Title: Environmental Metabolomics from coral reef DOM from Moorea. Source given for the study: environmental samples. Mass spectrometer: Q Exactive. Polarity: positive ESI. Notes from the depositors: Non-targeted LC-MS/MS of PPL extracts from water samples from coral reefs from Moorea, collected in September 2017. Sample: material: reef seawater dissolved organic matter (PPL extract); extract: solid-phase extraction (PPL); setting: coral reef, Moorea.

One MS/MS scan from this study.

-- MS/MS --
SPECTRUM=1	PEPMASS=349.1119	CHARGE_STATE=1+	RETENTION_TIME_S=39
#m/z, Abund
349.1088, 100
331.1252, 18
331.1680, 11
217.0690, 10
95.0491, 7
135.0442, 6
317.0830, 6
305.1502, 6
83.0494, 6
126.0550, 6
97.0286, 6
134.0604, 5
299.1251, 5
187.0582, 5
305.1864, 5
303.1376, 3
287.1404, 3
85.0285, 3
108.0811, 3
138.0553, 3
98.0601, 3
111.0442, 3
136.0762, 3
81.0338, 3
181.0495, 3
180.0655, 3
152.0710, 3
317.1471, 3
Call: Low-mass fragments fit 152.0710 C8H10NO2+, 138.0553 C7H8NO2+, 136.0762 C8H10NO+, 126.0550 C6H8NO2+, 111.0442 C6H7O2+, 108.0811 C7H10N+, 98.0601 C5H8NO+, 97.0286 C5H5O2+, 95.0491 C6H7O+, 85.0285 C4H5O2+, 83.0494 C5H7O+, 81.0338 C5H5O+. Commonly read as 136.0762 (tyrosine immonium), though other structures fit.
